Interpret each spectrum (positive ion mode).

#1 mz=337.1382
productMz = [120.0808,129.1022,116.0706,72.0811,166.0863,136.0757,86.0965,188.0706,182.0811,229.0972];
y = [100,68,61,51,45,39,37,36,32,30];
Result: Ranked ion formulas (unconfirmed): C16H21N2O6+, score 0.53. Top candidate: [M+H]+ of C16H20N2O6. Under C16H21N2O6+: peaks explained: 229.0972 C13H13N2O2+, 188.0706 C11H10NO2+, 182.0811 C9H12NO3+, 166.0863 C9H12NO2+, 136.0757 C8H10NO+, 129.1022 C6H13N2O+, 120.0808 C8H10N+, 116.0706 C5H10NO2+, 86.0965 C5H12N+, 72.0811 C4H10N+. Retention 64 s.

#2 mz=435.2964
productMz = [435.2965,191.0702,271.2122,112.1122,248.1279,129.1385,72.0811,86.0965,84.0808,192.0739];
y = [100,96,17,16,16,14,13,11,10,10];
annotation = ["precursor","C11H11O3+","C13H27N4O2+","C7H14N+","C14H18NO3+","C7H17N2+","C4H10N+","C5H12N+","C5H10N+",""]
Result: Ion formula probably C23H39N4O4+. This scan alone may not settle the call. Retention 64 s.

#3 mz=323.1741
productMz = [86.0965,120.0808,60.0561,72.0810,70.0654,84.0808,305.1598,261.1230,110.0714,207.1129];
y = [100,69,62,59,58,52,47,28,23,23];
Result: Ranked ion formulas (unconfirmed): C20H23N2O2+, score 0.74. Top candidate: [M+H]+ of C20H22N2O2. Under C20H23N2O2+: assigned ions: 207.1129 C11H15N2O2+, 120.0808 C8H10N+, 86.0965 C5H12N+, 84.0808 C5H10N+, 72.0810 C4H10N+, 70.0654 C4H8N+. Retention 65 s.

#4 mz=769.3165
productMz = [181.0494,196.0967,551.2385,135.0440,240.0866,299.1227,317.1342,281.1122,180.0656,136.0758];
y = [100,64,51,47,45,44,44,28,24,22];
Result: By mass alone: 136.0758 C8H10NO+. Commonly read as 136.0758 (tyrosine immonium), though other structures fit. Retention 63 s.

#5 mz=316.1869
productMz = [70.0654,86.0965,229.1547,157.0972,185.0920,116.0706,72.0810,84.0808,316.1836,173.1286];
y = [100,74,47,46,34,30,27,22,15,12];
annotation = ["C4H8N+","C5H12N+","C11H21N2O3+ loss of C3H5NO2","C7H13N2O2+","C8H13N2O3+","C5H10NO2+","C4H10N+","C5H10N+","precursor","C8H17N2O2+"]
Result: Tentatively Ser-Pro-Ile, CCC(C)C(NC(=O)C1CCCN1C(=O)C(N)CO)C(=O)O or a related isomer (C14H25N3O5, [M+H]+). Retention 64 s.
Structure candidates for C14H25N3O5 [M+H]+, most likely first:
- Ser-Pro-Ile, CCC(C)C(NC(=O)C1CCCN1C(=O)C(N)CO)C(=O)O: 0.52
- Ser-Pro-Leu, CC(C)CC(NC(=O)C1CCCN1C(=O)C(N)CO)C(=O)O: 0.10
- something else: 0.38

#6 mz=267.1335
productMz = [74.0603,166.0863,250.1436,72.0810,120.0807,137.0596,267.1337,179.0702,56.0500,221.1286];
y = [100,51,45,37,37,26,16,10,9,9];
annotation = ["C3H8NO+","C9H12NO2+","","C4H10N+","C8H10N+","C8H9O2+","precursor","C10H11O3+ loss of C3H8N2O","C3H6N+","C12H17N2O2+ loss of CH2O2"]
Result: [M+H]+ of C13H18N2O4; probably H-Thr-Phe-OH, CC(O)C(N)C(=O)NC(Cc1ccccc1)C(=O)O or a near isomer. Retention 61 s.
Structure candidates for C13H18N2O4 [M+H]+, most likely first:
- H-Thr-Phe-OH, CC(O)C(N)C(=O)NC(Cc1ccccc1)C(=O)O: 0.81
- something else: 0.19

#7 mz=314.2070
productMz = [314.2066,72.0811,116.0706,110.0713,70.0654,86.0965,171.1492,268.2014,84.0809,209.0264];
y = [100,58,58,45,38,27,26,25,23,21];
annotation = ["precursor","C4H10N+","C5H10NO2+","C5H8N3+","C4H8N+","C5H12N+","C9H19N2O+","C14H26N3O2+ loss of CH2O2","C5H10N+",""]
Result: Ion C15H28N3O4+, likely [M+H]+ of C15H27N3O4; structure open. Retention 68 s.
Structure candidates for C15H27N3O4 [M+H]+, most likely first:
- Val-Val-Pro, CC(C)C(N)C(=O)NC(C(=O)N1CCCC1C(=O)O)C(C)C: 0.10
- something else: 0.90

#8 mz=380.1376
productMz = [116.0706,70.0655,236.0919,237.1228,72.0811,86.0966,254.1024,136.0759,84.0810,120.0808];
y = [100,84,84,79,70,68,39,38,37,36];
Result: By mass alone: 136.0759 C8H10NO+, 120.0808 C8H10N+, 116.0706 C5H10NO2+, 86.0966 C5H12N+, 84.0810 C5H10N+, 72.0811 C4H10N+, 70.0655 C4H8N+. Commonly read as 136.0759 (tyrosine immonium), 120.0808 (phenylalanine immonium), 86.0966 (leucine or isoleucine immonium), though other structures fit. Retention 63 s.

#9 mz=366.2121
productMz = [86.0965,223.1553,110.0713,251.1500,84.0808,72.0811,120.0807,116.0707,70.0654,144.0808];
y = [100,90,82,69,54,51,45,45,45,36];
annotation = ["C5H12N+","C11H19N4O+","C5H8N3+","C12H19N4O2+","C5H10N+","C4H10N+","C8H10N+","C5H10NO2+","C4H8N+","C10H10N+"]
Result: Tentatively CC(C)CC(N)C(=O)NC(Cc1cnc[nH]1)C(=O)N1CCCC1C(=O)O or a related isomer (C17H27N5O4, [M+H]+). This scan alone may not settle the call. Retention 65 s.
Structure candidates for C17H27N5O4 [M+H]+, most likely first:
- CC(C)CC(N)C(=O)NC(Cc1cnc[nH]1)C(=O)N1CCCC1C(=O)O: 0.04
- CC(C)CC(NC(=O)C(N)Cc1cnc[nH]1)C(=O)N1CCCC1C(=O)O: 0.04
- CCC(C)C(NC(=O)C(N)Cc1cnc[nH]1)C(=O)N1CCCC1C(=O)O: 0.03
- something else: 0.89

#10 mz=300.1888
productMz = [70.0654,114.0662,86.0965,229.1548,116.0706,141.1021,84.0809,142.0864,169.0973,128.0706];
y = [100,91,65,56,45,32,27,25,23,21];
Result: By mass alone: 116.0706 C5H10NO2+, 86.0965 C5H12N+, 84.0809 C5H10N+, 70.0654 C4H8N+. Commonly read as 86.0965 (leucine or isoleucine immonium), 84.0809 (lysine or pipecolate immonium), 70.0654 (proline immonium), though other structures fit. Retention 67 s.

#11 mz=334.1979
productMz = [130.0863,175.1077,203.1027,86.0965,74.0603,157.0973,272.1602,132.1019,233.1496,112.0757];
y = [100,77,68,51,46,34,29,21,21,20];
annotation = ["C6H12NO2+","C7H15N2O3+","C8H15N2O4+","C5H12N+","C3H8NO+","C7H13N2O2+","C12H22N3O4+ loss of C2H6O2","C6H14NO2+","C10H21N2O4+","C6H10NO+"]
Result: Tentatively Thr-Thr-Leu, CC(C)CC(NC(=O)C(NC(=O)C(N)C(C)O)C(C)O)C(=O)O or a related isomer (C14H27N3O6, [M+H]+). Likely class: Polypeptides. Retention 67 s.
Structure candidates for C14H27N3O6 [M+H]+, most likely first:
- Thr-Thr-Leu, CC(C)CC(NC(=O)C(NC(=O)C(N)C(C)O)C(C)O)C(=O)O: 0.15
- Thr-Thr-Ile, CCC(C)C(NC(=O)C(NC(=O)C(N)C(C)O)C(C)O)C(=O)O: 0.11
- something else: 0.74

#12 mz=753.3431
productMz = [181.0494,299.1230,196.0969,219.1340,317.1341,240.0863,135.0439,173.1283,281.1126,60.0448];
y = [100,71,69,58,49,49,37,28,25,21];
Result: By mass alone: 60.0448 C2H6NO+. Retention 64 s.

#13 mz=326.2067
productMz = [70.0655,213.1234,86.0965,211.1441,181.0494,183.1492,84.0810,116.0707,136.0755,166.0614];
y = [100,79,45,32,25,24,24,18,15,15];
annotation = ["C4H8N+","C10H17N2O3+","C5H12N+","C11H19N2O2+","C9H9O4+","C10H19N2O+","C5H10N+","C5H10NO2+","C8H10NO+","C7H8N3O2+"]
Result: Tentatively Ile-Pro-Pro, CCC(C)C(N)C(=O)N1CCCC1C(=O)N1CCCC1C(=O)O or a related isomer (C16H27N3O4, [M+H]+). Retention 66 s.
Structure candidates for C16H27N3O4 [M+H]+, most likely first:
- Ile-Pro-Pro, CCC(C)C(N)C(=O)N1CCCC1C(=O)N1CCCC1C(=O)O: 0.54
- Leu-Pro-Pro, CC(C)CC(N)C(=O)N1CCCC1C(=O)N1CCCC1C(=O)O: 0.13
- something else: 0.33

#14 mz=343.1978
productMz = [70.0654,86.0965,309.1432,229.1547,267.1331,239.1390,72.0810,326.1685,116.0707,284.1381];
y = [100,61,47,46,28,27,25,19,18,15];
annotation = ["C4H8N+","C5H12N+","","C11H21N2O3+","C13H19N2O4+ loss of C2H8N2O","C12H19N2O3+","C4H10N+","","C5H10NO2+","C13H20N2O5+•"]
Result: Tentatively Asn-Pro-Ile, CCC(C)C(NC(=O)C1CCCN1C(=O)C(N)CC(N)=O)C(=O)O or a related isomer (C15H26N4O5, [M+H]+). Retention 62 s.
Structure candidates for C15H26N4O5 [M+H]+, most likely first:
- Asn-Pro-Ile, CCC(C)C(NC(=O)C1CCCN1C(=O)C(N)CC(N)=O)C(=O)O: 0.14
- Asn-Pro-Leu, CC(C)CC(NC(=O)C1CCCN1C(=O)C(N)CC(N)=O)C(=O)O: 0.08
- something else: 0.78

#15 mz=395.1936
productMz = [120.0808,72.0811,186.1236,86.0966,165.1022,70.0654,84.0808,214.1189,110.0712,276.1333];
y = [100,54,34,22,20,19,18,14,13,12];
annotation = ["C8H10N+","C4H10N+","C8H16N3O2+","C5H12N+","C9H13N2O+","C4H8N+","C5H10N+","C9H16N3O3+","C5H8N3+","C14H18N3O3+"]
Result: [M+H]+ of C18H26N4O6; probably Phe-Gln-Thr, CC(O)C(NC(=O)C(CCC(N)=O)NC(=O)C(N)Cc1ccccc1)C(=O)O or a near isomer. Retention 67 s.
Structure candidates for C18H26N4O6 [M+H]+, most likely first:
- Phe-Gln-Thr, CC(O)C(NC(=O)C(CCC(N)=O)NC(=O)C(N)Cc1ccccc1)C(=O)O: 0.72
- something else: 0.28

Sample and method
Sample origin: Mus musculus
MS platform: Q Exactive
Study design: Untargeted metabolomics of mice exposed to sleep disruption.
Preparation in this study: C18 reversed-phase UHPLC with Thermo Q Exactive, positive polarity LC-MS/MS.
This injection: method: C18 reversed-phase UHPLC, positive mode, Q Exactive; treatment: sleep disruption (group not specified); strain: C57BL/6N
Study: ONR MouseStudy
